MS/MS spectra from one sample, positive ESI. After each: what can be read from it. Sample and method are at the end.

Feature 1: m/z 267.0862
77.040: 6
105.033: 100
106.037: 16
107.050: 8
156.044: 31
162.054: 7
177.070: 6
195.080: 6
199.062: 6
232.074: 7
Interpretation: Precursor loses C6H10O5 to 105.033. Ion C13H15O6+, likely [M+H]+ of C13H14O6; structure open. It comes off at 4.0 min.

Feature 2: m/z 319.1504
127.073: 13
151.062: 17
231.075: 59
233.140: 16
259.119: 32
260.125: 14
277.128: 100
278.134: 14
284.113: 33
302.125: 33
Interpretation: Precursor loses H2O + NH3 to 284.113. Ion C14H19N6O3+, likely [M+H]+ of C14H18N6O3; structure open. A better scan would help confirm this. It comes off at 2.0 min.

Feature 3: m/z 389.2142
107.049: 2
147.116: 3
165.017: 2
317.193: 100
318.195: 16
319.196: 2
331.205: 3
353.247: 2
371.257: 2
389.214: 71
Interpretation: Tentative composition C17H34NaO8+. It comes off at 4.0 min.
Possible structures for C17H34O8 [M+Na]+ (probability): CCCCOCCOCCOCCOCCOCCOCCC(=O)O: 37%; not listed: 63%

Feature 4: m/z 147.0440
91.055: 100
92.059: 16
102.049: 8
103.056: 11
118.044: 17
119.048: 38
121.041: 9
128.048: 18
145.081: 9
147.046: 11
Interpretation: Precursor loses CO to 119.048. Composition C9H7O2+; not identified further. Another ion of the same compound would help confirm this. It comes off at 2.8 min.

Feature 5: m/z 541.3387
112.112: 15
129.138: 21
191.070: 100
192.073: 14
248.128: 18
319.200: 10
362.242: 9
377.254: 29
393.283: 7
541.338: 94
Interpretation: Ion C30H45N4O5+, likely [M+H]+ of C30H44N4O5; structure open. It comes off at 2.9 min.

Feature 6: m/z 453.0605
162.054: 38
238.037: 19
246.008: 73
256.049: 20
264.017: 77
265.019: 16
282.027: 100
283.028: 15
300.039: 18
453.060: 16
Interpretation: Ranked ion formulas (unconfirmed): C18H17N2O10S+ (97% of fragment height). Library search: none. It comes off at 1.6 min.

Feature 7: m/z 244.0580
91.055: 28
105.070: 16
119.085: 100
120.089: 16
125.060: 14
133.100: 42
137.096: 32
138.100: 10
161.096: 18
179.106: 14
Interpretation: Tentative composition C11H11NNaO4+. Another ion of the same compound would help confirm this. It comes off at 3.0 min.

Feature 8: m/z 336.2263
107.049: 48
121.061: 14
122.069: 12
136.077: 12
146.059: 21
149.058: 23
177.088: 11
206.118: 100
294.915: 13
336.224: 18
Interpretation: Ion C18H30N3O3+, likely [M+H]+ of C18H29N3O3; structure open. A better scan would help confirm this. It comes off at 1.4 min.
Possible structures for C18H29N3O3 [M+H]+ (probability): CC(=O)NCCCCNCCCNC(=O)CCc1ccc(O)cc1 (in silico): 16%; not listed: 84%

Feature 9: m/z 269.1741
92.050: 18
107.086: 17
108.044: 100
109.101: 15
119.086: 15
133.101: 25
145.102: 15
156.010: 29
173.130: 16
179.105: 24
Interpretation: Fragment formulas: 133.101 C10H13+, 119.086 C9H11+, 109.101 C8H13+, 107.086 C8H11+. Tentative composition C15H25O4+. It comes off at 2.7 min.

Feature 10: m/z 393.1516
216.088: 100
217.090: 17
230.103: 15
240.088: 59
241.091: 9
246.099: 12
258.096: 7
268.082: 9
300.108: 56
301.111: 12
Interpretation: Fragment formulas: 300.108 C14H14N5O3+, 258.096 C11H16NO6+, 246.099 C11H12N5O2+. Tentatively COC(=O)NC(C(=O)OC)C(O)Cc1c(C)nc2n(C)c3nc[nH]c3c(=O)n12 (C16H20N6O6, [M+H]+). Class: Carboxylic acids and derivatives. It comes off at 2.8 min.
Possible structures for C16H20N6O6 [M+H]+ (probability): COC(=O)NC(C(=O)OC)C(O)Cc1c(C)nc2n(C)c3nc[nH]c3c(=O)n12: 65%; COC(=O)NC(CC(O)c1c(C)nc2n(C)c3nc[nH]c3c(=O)n12)C(=O)OC (in silico): 3%; not listed: 32%

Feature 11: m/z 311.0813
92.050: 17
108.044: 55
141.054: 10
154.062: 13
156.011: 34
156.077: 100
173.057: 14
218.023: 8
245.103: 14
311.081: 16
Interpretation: Likely Sulfadimethoxine, COc1cc(NS(=O)(=O)c2ccc(N)cc2)nc(OC)n1 (C12H14N4O4S, [M+H]+). Class: Benzene and substituted derivatives. It comes off at 3.9 min.
Possible structures for C12H14N4O4S [M+H]+ (probability): Sulfadimethoxine, COc1cc(NS(=O)(=O)c2ccc(N)cc2)nc(OC)n1: 78%; sulphamoprine, COc1cc(OC)nc(NS(=O)(=O)c2ccc(N)cc2)n1: 9%; Sulfadoxine, COc1ncnc(NS(=O)(=O)c2ccc(N)cc2)c1OC: 5%; not listed: 8%

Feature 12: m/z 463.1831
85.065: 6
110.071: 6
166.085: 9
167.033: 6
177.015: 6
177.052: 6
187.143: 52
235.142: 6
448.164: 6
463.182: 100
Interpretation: [M+Na]+ of C24H28N2O6; a weak lead is Diferuloyl putrescine, COc1cc(C=CC(=O)NCCCCNC(=O)C=Cc2ccc(O)c(OC)c2)ccc1O or something close to it. Another ion of the same compound would help confirm this. It comes off at 4.0 min.

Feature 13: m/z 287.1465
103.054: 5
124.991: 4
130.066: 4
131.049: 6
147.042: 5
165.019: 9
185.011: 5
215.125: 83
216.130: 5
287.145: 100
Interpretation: Tentative composition C12H24NaO6+. It comes off at 3.3 min.

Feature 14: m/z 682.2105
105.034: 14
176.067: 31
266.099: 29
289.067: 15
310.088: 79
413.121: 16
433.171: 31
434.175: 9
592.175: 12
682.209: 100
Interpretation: Ranked ion formulas (unconfirmed): C32H37NNaO14+ (94% of fragment height). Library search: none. It comes off at 4.0 min.

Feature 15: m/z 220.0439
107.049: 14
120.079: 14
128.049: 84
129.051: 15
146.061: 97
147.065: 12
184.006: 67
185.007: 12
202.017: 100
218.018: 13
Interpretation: Tentative composition C11H10NO2S+. A better scan would help confirm this. It comes off at 2.5 min.

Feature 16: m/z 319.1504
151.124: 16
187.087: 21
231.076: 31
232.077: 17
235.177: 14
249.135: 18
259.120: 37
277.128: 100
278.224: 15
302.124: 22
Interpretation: Precursor loses NH3 to 302.124. Tentative composition C14H19N6O3+. A better scan would help confirm this. It comes off at 1.9 min.

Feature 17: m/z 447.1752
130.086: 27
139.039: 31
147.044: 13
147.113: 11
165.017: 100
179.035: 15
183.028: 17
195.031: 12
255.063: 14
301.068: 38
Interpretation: Small ions: 147.113 C6H15N2O2+. Formula: undetermined. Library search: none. It comes off at 1.9 min.

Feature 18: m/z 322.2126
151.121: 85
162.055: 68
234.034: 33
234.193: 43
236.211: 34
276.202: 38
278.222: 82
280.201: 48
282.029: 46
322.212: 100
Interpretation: Precursor loses C2H2O to 280.201, CO2 to 278.222, C3H2O3 to 236.211. Tentative composition C17H28N3O3+. A better scan would help confirm this. Some main peaks are unassigned, so the spectrum may be mixed. It comes off at 1.7 min.

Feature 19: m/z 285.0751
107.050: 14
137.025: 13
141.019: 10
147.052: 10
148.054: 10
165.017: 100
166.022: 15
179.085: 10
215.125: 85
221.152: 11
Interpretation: Assigned ions: 179.085 C14H11+, 165.017 C8H5O4+. Tentative composition C16H13O5+. Some main peaks are unassigned, so the spectrum may be mixed. It comes off at 3.2 min.

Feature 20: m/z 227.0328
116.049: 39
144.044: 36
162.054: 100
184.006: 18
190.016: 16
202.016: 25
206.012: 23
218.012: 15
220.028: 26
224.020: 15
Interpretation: Formula: undetermined. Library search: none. It comes off at 1.6 min.

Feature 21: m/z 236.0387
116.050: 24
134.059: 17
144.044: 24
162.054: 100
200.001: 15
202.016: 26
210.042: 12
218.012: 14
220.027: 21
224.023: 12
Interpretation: Small ions: 116.050 C8H6N+. Ranked ion formulas (unconfirmed): C11H10NO3S+ (34% of fragment height). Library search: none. It comes off at 1.6 min.

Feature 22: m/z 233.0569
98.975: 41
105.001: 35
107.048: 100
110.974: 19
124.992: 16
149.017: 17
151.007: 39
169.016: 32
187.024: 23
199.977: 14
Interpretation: Formula: undetermined. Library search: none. It comes off at 3.1 min.

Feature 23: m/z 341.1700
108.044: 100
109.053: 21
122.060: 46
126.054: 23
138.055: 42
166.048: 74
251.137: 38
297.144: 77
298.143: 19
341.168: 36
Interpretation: Formula: undetermined. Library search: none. It comes off at 2.4 min.

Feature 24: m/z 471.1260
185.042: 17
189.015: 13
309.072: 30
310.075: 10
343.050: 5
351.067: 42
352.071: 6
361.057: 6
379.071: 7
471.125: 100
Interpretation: Precursor loses C6H10O5 to 309.072. Main product ions: 351.067 C14H16NaO9+, 309.072 C16H14NaO5+. Ion C22H24NaO10+, likely [M+Na]+ of C22H24O10; structure open. Class: Flavonoids. It comes off at 3.6 min.
Possible structures for C22H24O10 [M+Na]+ (probability): Sakuranin, COc1cc2c(c(OC3OC(CO)C(O)C(O)C3O)c1)C(=O)CC(c1ccc(O)cc1)O2: 47%; COc1cc(OC2OC(CO)C(O)C(O)C2O)c2c(O)c3c(cc2c1)CC(C)=COC3=O: 7%; Puddumin A, COc1cc(OC2OC(CO)C(O)C(O)C2O)cc2c1C(=O)CC(c1ccc(O)cc1)O2: 4%; not listed: 42%

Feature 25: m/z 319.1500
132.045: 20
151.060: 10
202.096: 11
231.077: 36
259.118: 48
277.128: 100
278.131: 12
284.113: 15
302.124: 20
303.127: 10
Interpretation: Precursor loses NH3 to 302.124, H2O + NH3 to 284.113. Peaks explained: 277.128 C13H17N4O3+, 259.118 C13H15N4O2+, 231.077 C12H11N2O3+, 132.045 C8H6NO+. Ion C14H19N6O3+, likely [M+H]+ of C14H18N6O3; structure open. It comes off at 2.0 min.

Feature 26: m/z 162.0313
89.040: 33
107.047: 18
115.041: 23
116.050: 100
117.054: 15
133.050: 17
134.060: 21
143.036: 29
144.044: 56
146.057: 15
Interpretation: Formula: undetermined. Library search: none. It comes off at 1.4 min.

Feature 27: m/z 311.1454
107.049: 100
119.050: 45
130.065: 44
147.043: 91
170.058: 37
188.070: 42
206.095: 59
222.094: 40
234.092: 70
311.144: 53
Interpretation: Small ions: 130.065 C9H8N+. Often a marker: 130.065 (indole methylene); isomers are possible. Formula: undetermined. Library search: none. It comes off at 3.6 min.

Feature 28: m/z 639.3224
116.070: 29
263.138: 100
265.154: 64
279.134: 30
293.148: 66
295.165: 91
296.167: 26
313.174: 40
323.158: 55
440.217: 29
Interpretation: Tentative composition C30H47N4O11+. It comes off at 3.2 min.
Possible structures for C30H46N4O11 [M+H]+ (probability): CC(C)CC(NC(=O)C(NCC(=O)C(O)C(O)C(O)CO)C(C)O)C(=O)NC(Cc1ccccc1)C(=O)N1CCCC1C(=O)O (in silico): 14%; not listed: 86%

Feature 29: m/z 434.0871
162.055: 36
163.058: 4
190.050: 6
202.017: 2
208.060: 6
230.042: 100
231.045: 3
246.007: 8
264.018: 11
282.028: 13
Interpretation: Ranked ion formulas (unconfirmed): C15H20N3O10S+ (100% of fragment height). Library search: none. It comes off at 1.6 min.

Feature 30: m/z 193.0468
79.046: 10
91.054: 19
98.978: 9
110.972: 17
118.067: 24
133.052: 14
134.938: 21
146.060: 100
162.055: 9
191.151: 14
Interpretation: Small ions: 91.054 C7H7+. Often a marker: 91.054 (benzyl or tropylium); isomers are possible. Formula: undetermined. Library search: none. It comes off at 2.1 min.

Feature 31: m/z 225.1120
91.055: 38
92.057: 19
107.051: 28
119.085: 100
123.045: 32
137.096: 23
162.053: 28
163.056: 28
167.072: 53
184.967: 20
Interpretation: Peaks explained: 137.096 C9H13O+, 123.045 C7H7O2+, 119.085 C9H11+. Tentative composition C12H17O4+. Some main peaks are unassigned, so the spectrum may be mixed. It comes off at 3.0 min.

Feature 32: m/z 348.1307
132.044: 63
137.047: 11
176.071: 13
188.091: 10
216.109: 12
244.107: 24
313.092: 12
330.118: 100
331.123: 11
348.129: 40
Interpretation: Precursor loses H2O + NH3 to 313.092. Tentative composition C15H18N5O5+. Another ion of the same compound would help confirm this. It comes off at 2.4 min.

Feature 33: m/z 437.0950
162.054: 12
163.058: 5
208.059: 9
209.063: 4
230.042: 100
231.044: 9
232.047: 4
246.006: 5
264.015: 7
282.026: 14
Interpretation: Tentative composition C20H18N2NaO8+. It comes off at 1.5 min.

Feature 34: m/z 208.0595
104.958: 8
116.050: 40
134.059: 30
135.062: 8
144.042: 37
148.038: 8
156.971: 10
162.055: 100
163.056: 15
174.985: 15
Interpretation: Precursor loses CH2O2 to 162.055, C2H2O3 to 134.059. Ion C10H10NO4+, likely [M+H]+ of C10H9NO4; structure open. A better scan would help confirm this. It comes off at 2.1 min.
Possible structures for C10H9NO4 [M+H]+ (probability): 2-(7-hydroxy-2-oxo-1,3-dihydroindol-3-yl)acetic acid, O=C(O)CC1C(=O)Nc2c(O)cccc21: 12%; 2-(6-hydroxy-2-oxo-1,3-dihydroindol-3-yl)acetic acid, O=C(O)CC1C(=O)Nc2cc(O)ccc21: 4%; 2-(5-hydroxy-2-oxo-1,3-dihydroindol-3-yl)acetic acid, O=C(O)CC1C(=O)Nc2ccc(O)cc21 (in silico): 3%; not listed: 81%

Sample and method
Sample origin: Mus musculus
Acquired on: maXis
Run details: time: day of treatment: d2; material: feces; treatment: GOS in drinking water; treatment stage: Treatment; method: C18 reverse phase, positive ESI LC-MS/MS
Accession: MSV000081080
